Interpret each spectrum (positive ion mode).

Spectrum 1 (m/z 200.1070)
strong (>30%): 200.107 [C13H14NO+ precursor]
medium (5-30%): 109.052 [C6H7NO+•] 85.065 [C5H9O+ (loss of C8H5N)] 108.045 [C6H6NO+ (loss of C7H8)] 101.060 128.951 106.065 [C7H8N+ (loss of C6H6O)] 131.976 95.086 [C7H11+ (loss of C6H3NO)]
weak (<5%): 81.070 [C6H9+ (loss of C7H5NO)] 109.101 146.961 149.985 83.086 100.076 [C5H10NO+ (loss of C8H4)] 115.979 177.980 114.057 123.118 86.098 159.971 121.103
Best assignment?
Ion C13H14NO+, likely [M+H]+ of C13H13NO; structure open. RT 2.8 min.
Structure candidates for C13H13NO [M+H]+, most likely first: p-(p-Toluidino)phenol, Cc1ccc(Nc2ccc(O)cc2)cc1: 22%; none of these: 78%

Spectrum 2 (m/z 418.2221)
strong (>30%): 105.070 [C8H9+] 121.065 [C8H9O+]
medium (5-30%): 106.073 119.049 [C8H7O+] 147.065 [C6H11O4+] 387.179 [C22H27O6+ (loss of CH5N)] 129.055 [C6H9O3+]
weak (<5%): 267.123 [C14H19O5+ (loss of C9H13NO)] 93.071 144.044
Which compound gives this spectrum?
Ion C23H32NO6+, likely [M+NH4]+ of C23H28O6; structure open. RT 2.9 min.
Structure candidates for C23H28O6 [M+NH4]+, most likely first: Cc1ccc(C2OC(C(O)CO)C3OC(c4ccc(C)cc4)OC(C)C3O2)cc1 (in silico): 8%; Cc1ccc(C2COC3COC(c4ccc(C)cc4)OC3C(C(O)CO)O2)cc1: 4%; Cc1ccc(C2OC3COC(c4ccc(C)c(C)c4)OC3C(C(O)CO)O2)cc1: 4%; none of these: 84%

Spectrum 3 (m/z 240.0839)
strong (>30%): 172.097 [C8H14NO3+ (loss of CHNaO2)] 87.045 [C4H7O2+ (loss of C5H8NNaO3)]
medium (5-30%): 158.081 [C7H12NO3+ (loss of C2H3NaO2)] 173.100 223.169 240.084 [C9H15NNaO5+ precursor] 121.101 95.086 [C7H11+ (loss of C2H4NNaO5)] 91.055 [C7H7+ (loss of C2H8NNaO5)] 81.070 [C6H9+ (loss of C3H6NNaO5)] 107.086 [C8H11+ (loss of CH4NNaO5)]
weak (<5%): 86.061 [C4H8NO+ (loss of C5H7NaO4)] 177.164 83.086 [C6H11+ (loss of C3H4NNaO5)] 109.101 [C8H13+ (loss of CH2NNaO5)] 93.070 [C7H9+ (loss of C2H6NNaO5)] 187.148
Best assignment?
Ion formula probably C9H15NNaO5+. This ion alone may not settle the call. RT 2.9 min.

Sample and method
Organism: Rothia sp.
Instrument: Q-Exactive
Preparation in this study: Methanol extracts of Rothia isolates analysed by non-targeted LC-MS/MS on a Q-Exactive.
Study design: Non-targeted LC-MS/MS profiling of methanol extracts from two Rothia isolates, with an agar blank, to look at their metabolites including valinomycin. The design compares two isolates.
Run details: extract: methanol; strain: isolate 32
Study: Rothia Isolates
Repository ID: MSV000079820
